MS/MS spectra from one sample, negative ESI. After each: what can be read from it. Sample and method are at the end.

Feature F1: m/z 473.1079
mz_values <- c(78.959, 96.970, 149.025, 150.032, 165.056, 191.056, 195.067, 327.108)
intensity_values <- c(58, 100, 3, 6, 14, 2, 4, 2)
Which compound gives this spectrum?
Ranked ion formulas (unconfirmed): C17H22N4O10P-, score 0.18. Energy setting: 27.5.

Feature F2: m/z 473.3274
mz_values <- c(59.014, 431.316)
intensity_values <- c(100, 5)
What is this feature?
C29H45O5-; most likely C29H46O5 as [M-H]-. No structure assigned. (p = 0.78). Energy setting: 27.5.

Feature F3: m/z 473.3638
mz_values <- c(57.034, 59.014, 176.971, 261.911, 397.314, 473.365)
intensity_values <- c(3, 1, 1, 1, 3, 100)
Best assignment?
Fragment formulas: 59.014 C2H3O2-, 57.034 C3H5O-. Ion formula C30H49O4-; adduct and structure open. Energy setting: 27.5.

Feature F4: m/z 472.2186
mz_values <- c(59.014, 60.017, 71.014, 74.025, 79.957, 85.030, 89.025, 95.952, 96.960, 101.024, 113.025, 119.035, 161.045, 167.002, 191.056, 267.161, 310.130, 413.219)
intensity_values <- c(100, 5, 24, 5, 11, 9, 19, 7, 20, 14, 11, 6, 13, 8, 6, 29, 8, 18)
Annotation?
Fragments: 267.161 C15H23O4-, 71.014 C3H3O2-, 59.014 C2H3O2-. C22H34NO10-; most likely C22H35NO10 as [M-H]-. No structure assigned. (p = 0.71). Energy setting: 27.5.

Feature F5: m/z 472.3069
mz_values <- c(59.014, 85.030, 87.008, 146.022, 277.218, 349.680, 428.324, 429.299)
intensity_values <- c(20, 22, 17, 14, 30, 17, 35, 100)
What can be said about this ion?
By mass alone: 85.030 C4H5O2-, 59.014 C2H3O2-. Energy setting: 27.5.

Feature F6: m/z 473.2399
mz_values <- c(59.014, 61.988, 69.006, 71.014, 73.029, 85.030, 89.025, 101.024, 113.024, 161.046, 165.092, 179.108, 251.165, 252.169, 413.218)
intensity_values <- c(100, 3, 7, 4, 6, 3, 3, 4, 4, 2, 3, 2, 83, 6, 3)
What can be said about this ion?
Peaks explained: 251.165 C15H23O3-, 73.029 C3H5O2-, 59.014 C2H3O2-. Best ion formula, uncertain: C23H37O10-. (p = 0.83). Energy setting: 27.5.

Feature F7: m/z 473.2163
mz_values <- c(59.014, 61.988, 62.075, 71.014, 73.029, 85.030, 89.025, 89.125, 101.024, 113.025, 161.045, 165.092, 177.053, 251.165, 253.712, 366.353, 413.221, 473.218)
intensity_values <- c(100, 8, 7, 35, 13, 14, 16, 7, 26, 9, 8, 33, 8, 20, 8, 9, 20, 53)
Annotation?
By mass alone: 165.092 C10H13O2-, 113.025 C5H5O3-, 101.024 C4H5O3-, 89.025 C3H5O3-, 85.030 C4H5O2-, 73.029 C3H5O2-, 71.014 C3H3O2-, 59.014 C2H3O2-. Energy setting: 27.5.

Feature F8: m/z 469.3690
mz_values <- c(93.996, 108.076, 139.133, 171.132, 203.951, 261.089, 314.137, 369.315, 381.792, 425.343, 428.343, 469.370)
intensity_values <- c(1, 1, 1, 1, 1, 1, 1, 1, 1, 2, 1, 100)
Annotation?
Best ion formula, uncertain: C31H49O3-. Energy setting: 27.5.

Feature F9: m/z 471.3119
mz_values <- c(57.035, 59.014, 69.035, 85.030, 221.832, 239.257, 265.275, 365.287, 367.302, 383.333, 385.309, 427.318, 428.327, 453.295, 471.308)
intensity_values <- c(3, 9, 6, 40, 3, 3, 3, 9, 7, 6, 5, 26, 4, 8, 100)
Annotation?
By mass alone: 85.030 C4H5O2-, 69.035 C4H5O-, 59.014 C2H3O2-, 57.035 C3H5O-. Energy setting: 27.5.

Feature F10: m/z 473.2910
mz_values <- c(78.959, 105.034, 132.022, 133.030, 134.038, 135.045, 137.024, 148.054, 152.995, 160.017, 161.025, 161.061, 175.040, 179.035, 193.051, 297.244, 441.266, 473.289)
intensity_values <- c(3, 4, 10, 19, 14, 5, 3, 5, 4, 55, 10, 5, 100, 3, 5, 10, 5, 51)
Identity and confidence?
Assigned ions: 297.244 C18H33O3-, 175.040 C10H7O3-, 161.025 C9H5O3-, 133.030 C8H5O2-. Tentatively COc1cc(C=CC(=O)OCCCCCCCCC=CCCCCCCCC(=O)O)ccc1O or a related isomer (C28H42O6, [M-H]-). (p = 0.53). Energy setting: 27.5.
Candidates for C28H42O6 [M-H]-, with the chance of each: COc1cc(C=CC(=O)OCCCCCCCCC=CCCCCCCCC(=O)O)ccc1O 0.53 | COC(=O)C=CCCCCCCCCCCCCCCOC(=O)C=Cc1ccc(O)c(OC)c1 0.10 | none of these 0.37

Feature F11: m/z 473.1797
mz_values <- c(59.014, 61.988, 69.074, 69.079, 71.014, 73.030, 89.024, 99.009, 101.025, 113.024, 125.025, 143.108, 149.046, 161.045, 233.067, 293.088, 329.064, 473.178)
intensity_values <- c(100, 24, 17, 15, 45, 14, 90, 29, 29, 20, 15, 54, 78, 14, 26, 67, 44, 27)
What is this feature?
Ranked ion formulas (unconfirmed): C18H34O12P-, score 0.76. Assuming C18H34O12P-: assigned ions: 149.046 C5H9O5-, 89.024 C3H5O3-, 59.014 C2H3O2-. Energy setting: 27.5.

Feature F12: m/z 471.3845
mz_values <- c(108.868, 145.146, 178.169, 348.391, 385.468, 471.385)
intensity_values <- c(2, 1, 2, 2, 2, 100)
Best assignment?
Ion formula C31H51O3-; adduct and structure open. Energy setting: 27.5.

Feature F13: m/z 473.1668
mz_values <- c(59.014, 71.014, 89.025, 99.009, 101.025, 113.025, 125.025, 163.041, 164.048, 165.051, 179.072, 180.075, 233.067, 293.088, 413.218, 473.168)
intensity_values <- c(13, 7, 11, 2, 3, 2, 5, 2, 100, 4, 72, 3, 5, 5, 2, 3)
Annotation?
Tentatively C=CCc1cc(OC)c(O)c(OC2OC(COC3OCC(O)(CO)C3O)C(O)C(O)C2O)c1 or a related isomer (C21H30O12, [M-H]-). (p = 0.50). Energy setting: 27.5.

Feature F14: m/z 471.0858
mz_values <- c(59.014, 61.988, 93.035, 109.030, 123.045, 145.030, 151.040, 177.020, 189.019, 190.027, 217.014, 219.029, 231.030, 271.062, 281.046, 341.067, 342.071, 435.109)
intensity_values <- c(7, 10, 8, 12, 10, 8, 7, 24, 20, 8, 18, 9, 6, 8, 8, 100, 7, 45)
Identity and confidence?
Losses from the precursor: HCl to 435.109. By mass alone: 123.045 C7H7O2-, 109.030 C6H5O2-, 93.035 C6H5O-, 59.014 C2H3O2-. Energy setting: 27.5.

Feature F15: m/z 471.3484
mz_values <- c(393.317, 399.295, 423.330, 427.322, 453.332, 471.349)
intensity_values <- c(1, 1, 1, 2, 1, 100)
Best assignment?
Peaks explained: 427.322 C28H43O3-, 393.317 C28H41O-. Ion formula C30H47O4-; adduct and structure open. Energy setting: 27.5.

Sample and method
Organism listed for the study: Schisandra chinensis
Acquired on: Q Exactive
Data set: Reference metabolome of Schisandra chinensis, several tissues, redundant spectra removed
